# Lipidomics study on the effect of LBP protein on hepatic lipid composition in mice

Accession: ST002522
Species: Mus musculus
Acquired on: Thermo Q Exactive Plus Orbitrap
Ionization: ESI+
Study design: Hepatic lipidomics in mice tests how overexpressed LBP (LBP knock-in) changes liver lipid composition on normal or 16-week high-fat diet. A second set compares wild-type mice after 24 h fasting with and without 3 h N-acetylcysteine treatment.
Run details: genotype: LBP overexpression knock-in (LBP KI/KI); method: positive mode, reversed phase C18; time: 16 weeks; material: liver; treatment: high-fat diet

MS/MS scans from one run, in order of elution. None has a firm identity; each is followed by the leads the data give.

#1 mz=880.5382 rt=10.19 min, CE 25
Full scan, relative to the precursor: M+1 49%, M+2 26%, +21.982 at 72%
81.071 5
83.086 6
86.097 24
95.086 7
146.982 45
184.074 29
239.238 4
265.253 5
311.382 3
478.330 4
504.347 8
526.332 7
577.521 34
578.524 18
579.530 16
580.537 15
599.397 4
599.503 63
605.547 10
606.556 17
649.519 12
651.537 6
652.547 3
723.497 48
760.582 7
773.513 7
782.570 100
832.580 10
Low-mass fragments fit 95.086 C7H11+, 86.097 C5H12N+, 83.086 C6H11+. No formula scored well. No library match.

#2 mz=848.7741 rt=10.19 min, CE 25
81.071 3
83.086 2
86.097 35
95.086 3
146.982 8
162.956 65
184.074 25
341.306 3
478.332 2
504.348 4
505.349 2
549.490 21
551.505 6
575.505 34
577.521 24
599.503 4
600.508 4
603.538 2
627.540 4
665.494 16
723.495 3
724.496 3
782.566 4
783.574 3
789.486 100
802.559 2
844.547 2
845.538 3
Best ion formula, uncertain: C53H102NO6+.

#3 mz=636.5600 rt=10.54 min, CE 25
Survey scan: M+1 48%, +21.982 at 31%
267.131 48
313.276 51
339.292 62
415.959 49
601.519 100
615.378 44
Best ion formula, uncertain: C39H74NO5+.

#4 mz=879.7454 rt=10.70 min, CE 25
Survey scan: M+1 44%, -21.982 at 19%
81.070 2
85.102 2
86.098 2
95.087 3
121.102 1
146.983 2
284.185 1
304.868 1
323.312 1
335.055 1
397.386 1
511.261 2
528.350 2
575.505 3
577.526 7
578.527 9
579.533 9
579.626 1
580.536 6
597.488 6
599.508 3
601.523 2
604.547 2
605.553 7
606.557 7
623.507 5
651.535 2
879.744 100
Low-mass fragments fit 95.087 C7H11+, 86.098 C5H12N+, 85.102 C6H13+, 81.070 C6H9+. No formula scored well. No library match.

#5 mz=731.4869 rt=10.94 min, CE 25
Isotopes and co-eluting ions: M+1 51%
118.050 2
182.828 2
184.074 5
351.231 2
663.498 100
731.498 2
Candidate ion formulas, none certain: C41H67N2O9+ (84% of fragment height). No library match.

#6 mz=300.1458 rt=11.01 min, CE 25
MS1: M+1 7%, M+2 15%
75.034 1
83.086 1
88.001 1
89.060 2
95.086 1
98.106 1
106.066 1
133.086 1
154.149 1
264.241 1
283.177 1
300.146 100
Best ion formula, uncertain: C14H22NO6+. The call may need more than this one scan. (p = 0.74).
Peak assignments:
83.086: C6H11+
89.060: C4H9O2+
95.086: C7H11+
106.066: C7H8N+
133.086: C6H13O3+
300.146: C14H22NO6+ precursor

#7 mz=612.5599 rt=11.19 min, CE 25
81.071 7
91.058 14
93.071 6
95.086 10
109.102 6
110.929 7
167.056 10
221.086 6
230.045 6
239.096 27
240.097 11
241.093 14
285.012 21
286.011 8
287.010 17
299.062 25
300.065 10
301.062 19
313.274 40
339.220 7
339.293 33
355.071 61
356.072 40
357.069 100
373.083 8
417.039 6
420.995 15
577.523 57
Composition C37H74NO5+; not identified further. Much of the strong signal is not assigned to this ion. The spectrum may be mixed.

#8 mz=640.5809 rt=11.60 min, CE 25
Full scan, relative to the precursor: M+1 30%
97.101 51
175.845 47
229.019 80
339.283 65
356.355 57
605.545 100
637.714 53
Best ion formula, uncertain: C39H76NO5+. The selected precursor is its M+2 isotope peak.

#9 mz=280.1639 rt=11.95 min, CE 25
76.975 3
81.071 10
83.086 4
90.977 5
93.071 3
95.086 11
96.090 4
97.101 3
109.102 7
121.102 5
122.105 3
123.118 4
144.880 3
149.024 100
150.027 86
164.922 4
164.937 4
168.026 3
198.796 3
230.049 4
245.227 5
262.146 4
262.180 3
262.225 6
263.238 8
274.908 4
Likely formula C16H22O4 ([M+H]+, ion C16H23O4+). The selected precursor is its M+1 isotope peak. (p = 0.83) The spectrum may be mixed.

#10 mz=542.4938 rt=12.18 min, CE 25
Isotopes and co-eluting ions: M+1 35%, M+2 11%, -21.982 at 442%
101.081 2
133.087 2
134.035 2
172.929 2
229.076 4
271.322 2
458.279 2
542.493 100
Composition C34H65NNaO2+; not identified further. This ion alone may not settle the call.

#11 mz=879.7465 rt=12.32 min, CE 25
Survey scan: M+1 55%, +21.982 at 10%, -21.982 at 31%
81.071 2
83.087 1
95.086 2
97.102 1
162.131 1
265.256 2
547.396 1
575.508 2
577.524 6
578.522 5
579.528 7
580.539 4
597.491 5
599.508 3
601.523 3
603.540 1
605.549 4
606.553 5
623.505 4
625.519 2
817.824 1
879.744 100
Low-mass fragments fit 97.102 C7H13+, 95.086 C7H11+, 83.087 C6H11+, 81.071 C6H9+. No formula scored well. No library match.

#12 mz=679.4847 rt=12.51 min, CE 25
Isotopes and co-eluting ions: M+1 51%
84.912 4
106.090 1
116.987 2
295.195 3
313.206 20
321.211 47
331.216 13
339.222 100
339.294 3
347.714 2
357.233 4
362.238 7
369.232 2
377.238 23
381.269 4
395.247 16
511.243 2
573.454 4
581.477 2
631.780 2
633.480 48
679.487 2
Precursor loses CH2O2 to 633.480. Candidate ion formulas, none certain: C38H68N2O6P+ (86% of fragment height). The first would be C38H67N2O6P as [M+H]+. Under C38H68N2O6P+: assigned ions: 633.480 C37H66N2O4P+, 357.233 C18H34N2O3P+, 331.216 C16H32N2O3P+. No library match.

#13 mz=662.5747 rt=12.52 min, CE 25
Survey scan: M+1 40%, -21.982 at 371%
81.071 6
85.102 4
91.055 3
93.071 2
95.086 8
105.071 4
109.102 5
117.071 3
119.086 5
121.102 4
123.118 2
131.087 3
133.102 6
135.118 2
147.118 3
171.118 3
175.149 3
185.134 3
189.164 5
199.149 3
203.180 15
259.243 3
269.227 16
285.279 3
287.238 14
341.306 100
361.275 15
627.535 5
Best ion formula, uncertain: C39H77NNaO5+. This ion alone may not settle the call.

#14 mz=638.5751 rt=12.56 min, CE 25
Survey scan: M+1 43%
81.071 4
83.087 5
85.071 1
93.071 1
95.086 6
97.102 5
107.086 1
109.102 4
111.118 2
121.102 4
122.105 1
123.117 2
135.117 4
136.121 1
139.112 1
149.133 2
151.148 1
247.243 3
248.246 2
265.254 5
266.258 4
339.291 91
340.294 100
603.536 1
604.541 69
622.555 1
Composition C39H76NO5+; not identified further.

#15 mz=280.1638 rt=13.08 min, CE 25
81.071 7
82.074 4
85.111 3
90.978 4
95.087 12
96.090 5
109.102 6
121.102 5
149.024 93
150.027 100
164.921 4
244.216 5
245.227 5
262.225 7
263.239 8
Composition C16H23O4+; not identified further. Likely class: Benzene and substituted derivatives. The selected precursor is its M+1 isotope peak. (p = 0.98) The spectrum may be mixed.
